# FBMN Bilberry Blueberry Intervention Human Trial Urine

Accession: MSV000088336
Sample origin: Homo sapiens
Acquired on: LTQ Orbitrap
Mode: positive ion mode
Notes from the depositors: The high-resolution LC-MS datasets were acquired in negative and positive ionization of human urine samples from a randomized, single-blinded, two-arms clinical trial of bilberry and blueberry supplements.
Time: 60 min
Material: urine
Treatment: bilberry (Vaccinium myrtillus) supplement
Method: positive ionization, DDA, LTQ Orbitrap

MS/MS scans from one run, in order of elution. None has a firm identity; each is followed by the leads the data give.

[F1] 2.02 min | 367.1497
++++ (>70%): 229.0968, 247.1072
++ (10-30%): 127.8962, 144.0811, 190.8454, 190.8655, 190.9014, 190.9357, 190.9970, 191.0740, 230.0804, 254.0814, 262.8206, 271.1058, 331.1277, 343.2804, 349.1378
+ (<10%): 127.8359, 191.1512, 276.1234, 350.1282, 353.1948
Likely Tryptophan 2-C-mannoside, NC(Cc1c(C2OC(CO)C(O)C(O)C2O)[nH]c2ccccc12)C(=O)O (C17H22N2O7, [M+H]+). Confidence 0.83.
Ranked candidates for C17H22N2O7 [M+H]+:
- 83% Tryptophan 2-C-mannoside, NC(Cc1c(C2OC(CO)C(O)C(O)C2O)[nH]c2ccccc12)C(=O)O
- 17% not listed
Peaks:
- 349.1378 C17H21N2O6+ (loss of H2O)
- 331.1277 C17H19N2O5+ (loss of 2 H2O)
- 276.1234 C15H18NO4+ (loss of C2H5NO3)
- 254.0814 C15H12NO3+
- 247.1072 C13H15N2O3+
- 230.0804 C13H12NO3+
- 229.0968 C13H13N2O2+
- 144.0811 C10H10N+

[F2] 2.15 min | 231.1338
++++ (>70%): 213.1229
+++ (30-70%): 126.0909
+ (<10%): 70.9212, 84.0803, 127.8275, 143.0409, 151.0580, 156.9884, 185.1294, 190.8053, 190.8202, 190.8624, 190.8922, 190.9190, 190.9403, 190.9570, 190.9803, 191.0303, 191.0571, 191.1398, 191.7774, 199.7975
Ion C10H19N2O4+, likely [M+H]+ of C10H18N2O4; structure open. A better scan would help confirm this. Confidence 0.73.
Ranked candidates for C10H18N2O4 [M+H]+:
- 15% CC(=O)NC1CN2CCC(O)C2C(O)C1O
- 5% 2-amino-4-morpholin-4-yl-6,8-dioxabicyclo[3.2.1]octan-3-ol, NC1C2COC(O2)C(N2CCOCC2)C1O
- 80% not listed
Peaks:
- 213.1229 C10H17N2O3+ (loss of H2O)
- 126.0909 C7H12NO+
- 84.0803 C5H10N+

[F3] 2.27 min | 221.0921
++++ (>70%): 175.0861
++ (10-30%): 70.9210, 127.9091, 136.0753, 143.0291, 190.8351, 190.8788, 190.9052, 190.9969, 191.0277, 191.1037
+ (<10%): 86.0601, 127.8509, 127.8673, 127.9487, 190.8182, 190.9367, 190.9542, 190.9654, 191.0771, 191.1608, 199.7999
Ion C11H13N2O3+, likely [M+H]+ of C11H12N2O3; structure open. Confidence 0.70.
Peaks:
- 175.0861 C10H11N2O+ (loss of CH2O2)
- 136.0753 C8H10NO+ (loss of C3H3NO2)
- 86.0601 C4H8NO+

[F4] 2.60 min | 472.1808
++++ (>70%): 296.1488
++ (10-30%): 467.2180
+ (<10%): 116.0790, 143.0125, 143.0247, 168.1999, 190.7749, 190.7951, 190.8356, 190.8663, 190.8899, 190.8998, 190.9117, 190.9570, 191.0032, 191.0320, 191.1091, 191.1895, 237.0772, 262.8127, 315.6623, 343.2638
Ion formula probably C21H30NO11+. Confidence 0.74.
Peaks:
- 296.1488 C15H22NO5+

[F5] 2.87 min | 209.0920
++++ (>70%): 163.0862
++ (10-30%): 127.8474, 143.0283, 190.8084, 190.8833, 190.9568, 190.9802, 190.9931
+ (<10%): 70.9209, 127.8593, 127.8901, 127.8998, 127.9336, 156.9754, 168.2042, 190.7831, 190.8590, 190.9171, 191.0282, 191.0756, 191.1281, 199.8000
Ion C10H13N2O3+, likely [M+H]+ of C10H12N2O3; structure open. Confidence 0.81.
Peaks:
- 163.0862 C9H11N2O+ (loss of CH2O2)

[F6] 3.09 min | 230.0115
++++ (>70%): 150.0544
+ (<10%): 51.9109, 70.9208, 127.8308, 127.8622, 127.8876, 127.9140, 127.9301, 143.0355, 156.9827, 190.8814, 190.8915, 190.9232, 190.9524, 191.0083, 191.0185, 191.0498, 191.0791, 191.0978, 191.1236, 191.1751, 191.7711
Neutral losses: SO3 to 150.0544. Candidate ion formulas, none certain: C8H8NO5S+ (score 0.09, explains 22%).

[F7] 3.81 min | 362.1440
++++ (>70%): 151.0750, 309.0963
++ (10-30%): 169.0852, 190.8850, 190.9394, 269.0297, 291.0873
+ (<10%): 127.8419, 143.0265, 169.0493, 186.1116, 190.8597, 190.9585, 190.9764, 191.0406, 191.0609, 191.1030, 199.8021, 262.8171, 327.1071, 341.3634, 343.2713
Ion C15H24NO9+, likely [M+NH4]+ of C15H20O9; structure open. Confidence 0.73.
Peaks:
- 327.1071 C15H19O8+ (loss of H2O + NH3)
- 309.0963 C15H17O7+ (loss of 2 H2O + NH3)
- 186.1116 C9H16NO3+
- 169.0852 C9H13O3+
- 169.0493 C8H9O4+
- 151.0750 C9H11O2+

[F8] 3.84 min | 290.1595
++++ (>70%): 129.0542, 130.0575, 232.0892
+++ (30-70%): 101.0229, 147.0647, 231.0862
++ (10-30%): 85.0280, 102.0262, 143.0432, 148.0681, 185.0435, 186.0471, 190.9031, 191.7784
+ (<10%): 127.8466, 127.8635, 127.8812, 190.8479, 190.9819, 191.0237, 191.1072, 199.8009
The ion is C13H24NO6+. Much of the strong signal is not assigned to this ion.

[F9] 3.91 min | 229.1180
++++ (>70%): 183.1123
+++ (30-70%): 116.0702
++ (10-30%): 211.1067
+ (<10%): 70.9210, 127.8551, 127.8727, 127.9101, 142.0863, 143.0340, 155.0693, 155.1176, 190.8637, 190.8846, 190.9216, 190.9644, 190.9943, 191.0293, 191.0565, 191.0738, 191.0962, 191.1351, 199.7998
Ion C10H17N2O4+, likely [M+H]+ of C10H16N2O4; structure open. Class: Carboxylic acids and derivatives. Confidence 0.86.
Ranked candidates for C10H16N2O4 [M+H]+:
- 29% Pyroglutamylvaline, CC(C)C(NC(=O)C1CCC(=O)N1)C(=O)O
- 11% 3-(3,6-dioxo-5-propan-2-ylpiperazin-2-yl)propanoic acid, CC(C)C1NC(=O)C(CCC(=O)O)NC1=O
- 60% not listed
Peaks:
- 211.1067 C10H15N2O3+ (loss of H2O)
- 183.1123 C9H15N2O2+ (loss of CH2O2)
- 155.1176 C8H15N2O+ (loss of C2H2O3)
- 116.0702 C5H10NO2+

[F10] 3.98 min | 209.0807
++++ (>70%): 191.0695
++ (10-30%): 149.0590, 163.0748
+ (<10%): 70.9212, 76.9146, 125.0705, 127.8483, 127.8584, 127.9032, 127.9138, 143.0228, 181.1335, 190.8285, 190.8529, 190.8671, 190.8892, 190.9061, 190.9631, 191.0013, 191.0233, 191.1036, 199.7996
Ion C11H13O4+, likely [M+H]+ of C11H12O4; structure open. Confidence 0.80.
Peaks:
- 191.0695 C11H11O3+ (loss of H2O)
- 163.0748 C10H11O2+ (loss of CH2O2)
- 149.0590 C9H9O2+ (loss of C2H4O2)

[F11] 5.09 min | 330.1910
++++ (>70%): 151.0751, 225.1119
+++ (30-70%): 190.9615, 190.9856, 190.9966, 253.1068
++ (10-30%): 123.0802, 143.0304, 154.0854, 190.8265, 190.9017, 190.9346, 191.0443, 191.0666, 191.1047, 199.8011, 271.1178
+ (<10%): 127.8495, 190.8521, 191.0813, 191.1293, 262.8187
Ion formula probably C16H28NO6+. Confidence 0.79.
Peaks:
- 271.1178 C13H19O6+ (loss of C3H9N)
- 253.1068 C13H17O5+ (loss of C3H11NO)
- 225.1119 C12H17O4+
- 154.0854 C8H12NO2+
- 151.0751 C9H11O2+
- 123.0802 C8H11O+

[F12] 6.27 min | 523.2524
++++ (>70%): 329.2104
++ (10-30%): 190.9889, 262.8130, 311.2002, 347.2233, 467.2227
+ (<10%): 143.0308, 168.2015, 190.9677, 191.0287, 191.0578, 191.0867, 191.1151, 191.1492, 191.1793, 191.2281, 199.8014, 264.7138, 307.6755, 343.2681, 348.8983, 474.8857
Ion C27H39O10+, likely [M+H]+ of C27H38O10; structure open. A better scan would help confirm this. Confidence 0.74.
Ranked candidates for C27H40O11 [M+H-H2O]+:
- 11% Tetrahydroaldosterone-3-glucuronide, CC12CCC(OC3OC(C(=O)O)C(O)C(O)C3O)CC1CCC1C2C2CC3(C(O)O2)C(C(=O)CO)CCC13
- 89% not listed
Peaks:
- 329.2104 C21H29O3+
- 311.2002 C21H27O2+
- 191.1793 C14H23+

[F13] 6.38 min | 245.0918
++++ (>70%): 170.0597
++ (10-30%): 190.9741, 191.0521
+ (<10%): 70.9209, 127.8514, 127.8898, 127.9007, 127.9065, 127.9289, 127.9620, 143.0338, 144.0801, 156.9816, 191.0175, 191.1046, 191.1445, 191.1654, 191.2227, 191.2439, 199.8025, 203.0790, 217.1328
Ion C13H13N2O3+, likely [M+H]+ of C13H12N2O3; structure open. Confidence 0.81.
Ranked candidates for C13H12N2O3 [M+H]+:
- 20% Indolyl-3-acryloylglycine, O=C(O)CNC(=O)C=Cc1c[nH]c2ccccc12
- 4% O=Cn1c2c(c3ccccc31)CC(C(=O)O)NC2
- 76% not listed
Peaks:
- 170.0597 C11H8NO+ (loss of C2H5NO2)
- 144.0801 C10H10N+

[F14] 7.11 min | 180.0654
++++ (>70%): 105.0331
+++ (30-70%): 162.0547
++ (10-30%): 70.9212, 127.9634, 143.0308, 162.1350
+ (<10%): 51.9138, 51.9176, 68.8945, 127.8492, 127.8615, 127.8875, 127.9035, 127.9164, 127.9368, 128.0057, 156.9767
Ion C9H10NO3+, likely [M+H]+ of C9H9NO3; structure open. A better scan would help confirm this. Confidence 0.91.
Ranked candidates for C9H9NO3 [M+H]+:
- 29% Hippuric acid, O=C(O)CNC(=O)c1ccccc1
- 71% not listed
Peaks:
- 162.0547 C9H8NO2+ (loss of H2O)
- 105.0331 C7H5O+ (loss of C2H5NO2)

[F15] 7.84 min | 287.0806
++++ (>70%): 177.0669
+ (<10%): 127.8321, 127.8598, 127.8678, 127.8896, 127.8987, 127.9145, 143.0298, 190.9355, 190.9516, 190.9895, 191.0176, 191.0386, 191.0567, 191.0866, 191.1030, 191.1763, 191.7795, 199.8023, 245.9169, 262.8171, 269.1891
Ion C9H21O6P2+, likely [M+H]+ of C9H20O6P2; structure open. Confidence 0.74.
Ranked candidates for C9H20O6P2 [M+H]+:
- 49% CCC1(COP(C)(=O)OC)COP(C)(=O)OC1
- 51% not listed
Peaks:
- 177.0669 C7H14O3P+

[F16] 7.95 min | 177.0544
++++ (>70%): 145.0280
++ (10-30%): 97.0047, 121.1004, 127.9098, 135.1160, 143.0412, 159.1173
Ion C10H9O3+, likely [M+H]+ of C10H8O3; structure open. Confidence 0.89.
Peaks:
- 145.0280 C9H5O2+ (loss of CH4O)

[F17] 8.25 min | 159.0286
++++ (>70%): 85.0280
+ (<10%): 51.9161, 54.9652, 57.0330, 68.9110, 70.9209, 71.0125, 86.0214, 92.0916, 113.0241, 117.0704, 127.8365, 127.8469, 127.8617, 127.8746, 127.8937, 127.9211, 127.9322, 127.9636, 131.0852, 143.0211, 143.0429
The ion is C6H7O5+. A better scan would help confirm this. Confidence 0.97.
Peaks:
- 85.0280 C4H5O2+ (loss of C2H2O3)
- 57.0330 C3H5O+

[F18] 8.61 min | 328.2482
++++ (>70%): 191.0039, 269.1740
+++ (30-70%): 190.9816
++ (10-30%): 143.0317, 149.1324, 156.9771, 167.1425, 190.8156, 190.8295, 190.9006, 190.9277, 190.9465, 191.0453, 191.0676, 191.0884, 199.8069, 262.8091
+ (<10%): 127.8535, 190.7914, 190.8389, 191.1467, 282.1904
Ion formula probably C18H34NO4+. Much of the strong signal is not assigned to this ion.

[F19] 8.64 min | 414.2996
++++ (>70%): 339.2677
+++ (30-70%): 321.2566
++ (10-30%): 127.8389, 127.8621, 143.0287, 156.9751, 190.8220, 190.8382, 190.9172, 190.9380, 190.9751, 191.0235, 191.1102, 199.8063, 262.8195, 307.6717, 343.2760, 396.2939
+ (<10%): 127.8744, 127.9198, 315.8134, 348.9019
The ion is C26H40NO3+. Much of the strong signal is not assigned to this ion.

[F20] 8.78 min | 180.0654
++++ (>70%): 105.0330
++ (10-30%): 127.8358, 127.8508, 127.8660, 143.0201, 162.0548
Tentatively Hippuric acid, O=C(O)CNC(=O)c1ccccc1 (C9H9NO3, [M+H]+). Confidence 0.56.
Ranked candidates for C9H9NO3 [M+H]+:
- 56% Hippuric acid, O=C(O)CNC(=O)c1ccccc1
- 44% not listed
Peaks:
- 162.0548 C9H8NO2+ (loss of H2O)
- 105.0330 C7H5O+ (loss of C2H5NO2)

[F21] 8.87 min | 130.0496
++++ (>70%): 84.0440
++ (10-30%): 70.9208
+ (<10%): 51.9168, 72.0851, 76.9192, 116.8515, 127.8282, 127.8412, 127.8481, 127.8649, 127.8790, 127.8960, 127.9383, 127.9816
Ion C5H8NO3+, likely [M+H]+ of C5H7NO3; structure open. Confidence 0.82.
Peaks:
- 84.0440 C4H6NO+ (loss of CH2O2)

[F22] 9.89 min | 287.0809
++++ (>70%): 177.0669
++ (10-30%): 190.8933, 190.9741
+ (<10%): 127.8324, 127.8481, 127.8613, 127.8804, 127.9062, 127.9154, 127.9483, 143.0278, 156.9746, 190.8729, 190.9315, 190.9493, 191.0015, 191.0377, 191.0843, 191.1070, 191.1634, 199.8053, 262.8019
Ion formula probably C9H21O6P2+. Confidence 0.64.
Ranked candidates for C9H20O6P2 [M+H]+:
- 45% CCC1(COP(C)(=O)OC)COP(C)(=O)OC1
- 55% not listed
Peaks:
- 191.0015 C6H9O3P2+ (loss of C3H12O3)
- 177.0669 C7H14O3P+

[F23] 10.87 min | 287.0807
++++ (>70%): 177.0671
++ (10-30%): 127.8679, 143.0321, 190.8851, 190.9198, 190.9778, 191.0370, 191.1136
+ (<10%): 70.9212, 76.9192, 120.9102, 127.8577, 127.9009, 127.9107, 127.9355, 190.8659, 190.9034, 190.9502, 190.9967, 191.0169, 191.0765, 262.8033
Ion formula probably C9H21O6P2+. Confidence 0.57.
Ranked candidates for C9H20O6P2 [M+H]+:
- 38% CCC1(COP(C)(=O)OC)COP(C)(=O)OC1
- 62% not listed
Peaks:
- 177.0671 C7H14O3P+

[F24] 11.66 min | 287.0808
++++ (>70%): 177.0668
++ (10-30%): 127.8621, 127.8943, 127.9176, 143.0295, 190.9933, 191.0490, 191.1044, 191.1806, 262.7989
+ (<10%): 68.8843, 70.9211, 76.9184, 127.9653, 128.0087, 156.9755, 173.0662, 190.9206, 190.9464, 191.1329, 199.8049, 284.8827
Ion formula probably C9H21O6P2+. A better scan would help confirm this.
